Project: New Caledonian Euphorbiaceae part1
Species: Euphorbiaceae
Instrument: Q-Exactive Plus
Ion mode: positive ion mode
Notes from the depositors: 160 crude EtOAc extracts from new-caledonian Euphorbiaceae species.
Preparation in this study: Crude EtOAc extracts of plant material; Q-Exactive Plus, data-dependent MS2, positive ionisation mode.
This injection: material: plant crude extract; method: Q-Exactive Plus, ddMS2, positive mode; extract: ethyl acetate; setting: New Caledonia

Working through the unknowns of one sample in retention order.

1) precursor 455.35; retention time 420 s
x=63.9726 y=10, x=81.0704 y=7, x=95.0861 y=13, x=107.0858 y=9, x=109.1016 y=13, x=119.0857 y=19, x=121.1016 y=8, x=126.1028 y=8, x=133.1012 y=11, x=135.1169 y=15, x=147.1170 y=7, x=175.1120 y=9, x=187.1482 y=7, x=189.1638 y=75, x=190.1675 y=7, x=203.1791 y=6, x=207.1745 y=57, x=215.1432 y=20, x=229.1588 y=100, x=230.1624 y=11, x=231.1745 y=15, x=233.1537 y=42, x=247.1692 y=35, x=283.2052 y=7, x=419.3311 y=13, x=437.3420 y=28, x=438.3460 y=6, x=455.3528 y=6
Low-mass fragments fit 147.1170 C11H15+, 135.1169 C10H15+, 133.1012 C10H13+, 121.1016 C9H13+, 119.0857 C9H11+, 109.1016 C8H13+, 107.0858 C8H11+, 95.0861 C7H11+, 81.0704 C6H9+. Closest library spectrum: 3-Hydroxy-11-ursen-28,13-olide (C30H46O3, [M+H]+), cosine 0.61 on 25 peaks; too weak to name it.

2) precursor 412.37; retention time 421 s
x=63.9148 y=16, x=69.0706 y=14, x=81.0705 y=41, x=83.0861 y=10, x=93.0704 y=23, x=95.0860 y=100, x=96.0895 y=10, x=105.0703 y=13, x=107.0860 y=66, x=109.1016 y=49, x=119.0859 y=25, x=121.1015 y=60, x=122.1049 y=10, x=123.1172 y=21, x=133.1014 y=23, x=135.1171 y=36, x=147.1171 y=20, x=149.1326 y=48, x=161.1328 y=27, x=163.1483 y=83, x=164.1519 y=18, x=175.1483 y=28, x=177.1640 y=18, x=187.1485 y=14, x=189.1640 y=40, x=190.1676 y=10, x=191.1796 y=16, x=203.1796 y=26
Low-mass fragments fit 163.1483 C12H19+, 161.1328 C12H17+, 149.1326 C11H17+, 147.1171 C11H15+, 135.1171 C10H15+, 133.1014 C10H13+, 123.1172 C9H15+, 121.1015 C9H13+, 119.0859 C9H11+, 109.1016 C8H13+, 107.0860 C8H11+, 105.0703 C8H9+, 95.0860 C7H11+, 93.0704 C7H9+, 83.0861 C6H11+, 81.0705 C6H9+, 69.0706 C5H9+.

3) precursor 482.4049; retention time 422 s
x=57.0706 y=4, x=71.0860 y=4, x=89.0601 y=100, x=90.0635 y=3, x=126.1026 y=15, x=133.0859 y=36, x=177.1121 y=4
Low-mass fragments fit 133.0859 C6H13O3+, 89.0601 C4H9O2+.

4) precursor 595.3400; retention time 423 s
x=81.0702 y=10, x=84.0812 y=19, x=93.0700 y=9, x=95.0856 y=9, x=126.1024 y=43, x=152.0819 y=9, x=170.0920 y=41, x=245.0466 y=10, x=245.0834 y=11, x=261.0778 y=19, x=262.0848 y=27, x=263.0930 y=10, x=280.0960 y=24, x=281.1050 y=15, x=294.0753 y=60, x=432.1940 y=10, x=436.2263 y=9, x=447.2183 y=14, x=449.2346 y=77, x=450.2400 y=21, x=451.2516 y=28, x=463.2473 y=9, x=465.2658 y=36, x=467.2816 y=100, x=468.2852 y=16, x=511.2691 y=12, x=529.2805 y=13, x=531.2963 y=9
Low-mass fragments fit 170.0920 C7H12N3O2+, 152.0819 C7H10N3O+, 95.0856 C7H11+, 93.0700 C7H9+, 84.0812 C5H10N+, 81.0702 C6H9+.

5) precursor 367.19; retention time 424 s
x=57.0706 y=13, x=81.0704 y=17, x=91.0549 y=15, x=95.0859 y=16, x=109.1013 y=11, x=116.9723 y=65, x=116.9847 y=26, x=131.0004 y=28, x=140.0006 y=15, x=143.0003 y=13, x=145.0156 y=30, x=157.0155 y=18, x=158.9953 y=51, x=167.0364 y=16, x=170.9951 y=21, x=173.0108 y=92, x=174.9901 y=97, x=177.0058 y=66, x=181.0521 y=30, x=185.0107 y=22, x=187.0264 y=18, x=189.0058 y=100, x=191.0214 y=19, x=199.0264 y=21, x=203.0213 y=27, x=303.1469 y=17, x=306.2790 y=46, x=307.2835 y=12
Low-mass fragments fit 109.1013 C8H13+, 95.0859 C7H11+, 91.0549 C7H7+, 81.0704 C6H9+, 57.0706 C4H9+.

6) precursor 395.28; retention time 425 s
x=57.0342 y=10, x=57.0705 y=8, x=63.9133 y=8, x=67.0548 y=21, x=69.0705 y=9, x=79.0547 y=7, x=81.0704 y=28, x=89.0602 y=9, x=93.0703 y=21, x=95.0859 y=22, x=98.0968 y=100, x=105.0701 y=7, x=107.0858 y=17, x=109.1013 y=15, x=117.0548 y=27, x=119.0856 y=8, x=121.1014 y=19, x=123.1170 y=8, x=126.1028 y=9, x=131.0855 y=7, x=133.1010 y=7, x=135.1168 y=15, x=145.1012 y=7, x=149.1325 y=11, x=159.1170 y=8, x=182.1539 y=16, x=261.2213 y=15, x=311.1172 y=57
Low-mass fragments fit 159.1170 C12H15+, 149.1325 C11H17+, 145.1012 C11H13+, 135.1168 C10H15+, 133.1010 C10H13+, 131.0855 C10H11+, 123.1170 C9H15+, 121.1014 C9H13+, 119.0856 C9H11+, 117.0548 C5H9O3+, 109.1013 C8H13+, 107.0858 C8H11+, 105.0701 C8H9+, 98.0968 C6H12N+, 95.0859 C7H11+, 93.0703 C7H9+, 89.0602 C4H9O2+, 81.0704 C6H9+, 79.0547 C6H7+, 69.0705 C5H9+, 67.0548 C5H7+, 57.0705 C4H9+, 57.0342 C3H5O+.

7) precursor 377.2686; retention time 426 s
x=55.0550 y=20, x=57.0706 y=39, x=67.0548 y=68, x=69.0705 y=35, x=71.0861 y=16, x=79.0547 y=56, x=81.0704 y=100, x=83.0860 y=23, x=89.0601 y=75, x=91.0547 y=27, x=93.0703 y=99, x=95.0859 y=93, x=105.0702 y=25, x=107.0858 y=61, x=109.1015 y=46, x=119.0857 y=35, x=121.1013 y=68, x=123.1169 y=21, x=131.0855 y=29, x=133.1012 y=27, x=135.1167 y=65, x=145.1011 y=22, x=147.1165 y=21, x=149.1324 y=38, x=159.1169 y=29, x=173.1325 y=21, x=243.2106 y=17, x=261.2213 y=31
Low-mass fragments fit 173.1325 C13H17+, 159.1169 C12H15+, 149.1324 C11H17+, 147.1165 C11H15+, 145.1011 C11H13+, 135.1167 C10H15+, 133.1012 C10H13+, 131.0855 C10H11+, 123.1169 C9H15+, 121.1013 C9H13+, 119.0857 C9H11+, 109.1015 C8H13+, 107.0858 C8H11+, 105.0702 C8H9+, 95.0859 C7H11+, 93.0703 C7H9+, 91.0547 C7H7+, 89.0601 C4H9O2+, 83.0860 C6H11+, 81.0704 C6H9+, 79.0547 C6H7+, 71.0861 C5H11+, 69.0705 C5H9+, 67.0548 C5H7+, 57.0706 C4H9+, 55.0550 C4H7+.

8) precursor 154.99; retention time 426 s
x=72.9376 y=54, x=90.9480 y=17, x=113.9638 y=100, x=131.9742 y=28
Likely inorganic or metal-containing ion.

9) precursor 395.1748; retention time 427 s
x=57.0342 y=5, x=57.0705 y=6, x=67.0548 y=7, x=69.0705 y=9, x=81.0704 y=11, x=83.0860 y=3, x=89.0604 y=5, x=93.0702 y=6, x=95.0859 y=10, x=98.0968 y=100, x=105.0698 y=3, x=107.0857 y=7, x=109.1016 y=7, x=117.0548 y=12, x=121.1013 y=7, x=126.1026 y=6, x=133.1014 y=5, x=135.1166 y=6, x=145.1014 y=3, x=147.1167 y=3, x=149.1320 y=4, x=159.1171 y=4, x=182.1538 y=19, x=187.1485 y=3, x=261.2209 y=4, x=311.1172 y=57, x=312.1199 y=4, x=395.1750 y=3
Low-mass fragments fit 135.1166 C10H15+, 121.1013 C9H13+, 117.0548 C5H9O3+, 109.1016 C8H13+, 107.0857 C8H11+, 98.0968 C6H12N+, 95.0859 C7H11+, 93.0702 C7H9+, 81.0704 C6H9+, 69.0705 C5H9+, 67.0548 C5H7+, 57.0705 C4H9+, 57.0342 C3H5O+.

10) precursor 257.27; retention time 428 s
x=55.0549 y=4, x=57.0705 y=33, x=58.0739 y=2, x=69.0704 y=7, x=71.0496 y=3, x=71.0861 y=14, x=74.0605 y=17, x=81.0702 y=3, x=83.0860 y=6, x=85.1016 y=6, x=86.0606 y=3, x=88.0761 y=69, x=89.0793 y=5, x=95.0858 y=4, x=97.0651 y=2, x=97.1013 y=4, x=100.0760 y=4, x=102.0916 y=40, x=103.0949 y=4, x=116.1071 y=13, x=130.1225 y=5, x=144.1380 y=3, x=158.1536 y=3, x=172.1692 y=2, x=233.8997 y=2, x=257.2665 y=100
Low-mass fragments fit 57.0705 C4H9+, 55.0549 C4H7+.

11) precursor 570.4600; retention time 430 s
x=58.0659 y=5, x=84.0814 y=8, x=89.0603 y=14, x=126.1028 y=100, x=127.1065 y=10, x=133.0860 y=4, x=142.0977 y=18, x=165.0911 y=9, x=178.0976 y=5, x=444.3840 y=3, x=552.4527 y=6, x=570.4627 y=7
Low-mass fragments fit 142.0977 C6H12N3O+, 89.0603 C4H9O2+, 84.0814 C5H10N+, 58.0659 C3H8N+.

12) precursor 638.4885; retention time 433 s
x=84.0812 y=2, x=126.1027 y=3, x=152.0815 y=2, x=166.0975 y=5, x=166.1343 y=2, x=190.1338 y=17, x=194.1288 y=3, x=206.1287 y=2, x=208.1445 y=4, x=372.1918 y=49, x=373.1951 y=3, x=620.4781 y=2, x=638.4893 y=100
Low-mass fragments fit 166.0975 C8H12N3O+.

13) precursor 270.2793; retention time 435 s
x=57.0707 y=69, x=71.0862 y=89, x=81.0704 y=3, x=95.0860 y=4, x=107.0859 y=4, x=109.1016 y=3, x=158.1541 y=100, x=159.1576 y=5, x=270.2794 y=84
Low-mass fragments fit 158.1541 C9H20NO+, 71.0862 C5H11+, 57.0707 C4H9+.

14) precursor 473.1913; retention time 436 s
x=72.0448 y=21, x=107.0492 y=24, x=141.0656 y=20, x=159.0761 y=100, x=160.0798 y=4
Low-mass fragments fit 159.0761 C6H11N2O3+, 141.0656 C6H9N2O2+, 107.0492 C7H7O+, 72.0448 C3H6NO+.

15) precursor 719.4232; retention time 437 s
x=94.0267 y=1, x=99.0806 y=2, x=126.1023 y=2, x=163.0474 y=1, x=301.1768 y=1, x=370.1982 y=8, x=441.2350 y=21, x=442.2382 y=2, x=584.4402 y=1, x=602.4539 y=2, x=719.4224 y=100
Low-mass fragments fit 99.0806 C6H11O+.

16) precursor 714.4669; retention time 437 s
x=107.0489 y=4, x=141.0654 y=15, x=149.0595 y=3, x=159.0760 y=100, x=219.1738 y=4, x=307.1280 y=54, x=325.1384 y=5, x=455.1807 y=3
Low-mass fragments fit 159.0760 C6H11N2O3+, 141.0654 C6H9N2O2+.

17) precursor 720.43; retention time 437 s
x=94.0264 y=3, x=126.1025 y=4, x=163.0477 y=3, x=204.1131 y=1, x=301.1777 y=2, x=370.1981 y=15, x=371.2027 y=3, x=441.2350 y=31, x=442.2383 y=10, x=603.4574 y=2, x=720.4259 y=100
[M+Na]+ of C40H60N2O8; a weak lead is Antioxidant 697, CC(C)(C)c1cc(CCC(=O)OCCNC(=O)C(=O)NCCOC(=O)CCc2cc(C(C)(C)C)c(O)c(C(C)(C)C)c2)cc(C(C)(C)C)c1O or something close to it. The selected precursor is its M+1 isotope peak.

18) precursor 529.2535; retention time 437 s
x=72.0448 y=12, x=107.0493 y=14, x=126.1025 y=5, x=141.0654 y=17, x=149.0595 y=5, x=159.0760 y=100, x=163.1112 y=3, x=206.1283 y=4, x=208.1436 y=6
Low-mass fragments fit 159.0760 C6H11N2O3+, 141.0654 C6H9N2O2+, 107.0493 C7H7O+, 72.0448 C3H6NO+.

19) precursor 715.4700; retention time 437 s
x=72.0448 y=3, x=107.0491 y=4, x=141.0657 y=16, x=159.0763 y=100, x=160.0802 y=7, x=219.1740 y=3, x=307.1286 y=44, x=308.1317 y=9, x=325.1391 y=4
Tentatively Antioxidant 697, CC(C)(C)c1cc(CCC(=O)OCCNC(=O)C(=O)NCCOC(=O)CCc2cc(C(C)(C)C)c(O)c(C(C)(C)C)c2)cc(C(C)(C)C)c1O (C40H60N2O8, [M+NH4]+). The selected precursor is its M+1 isotope peak.
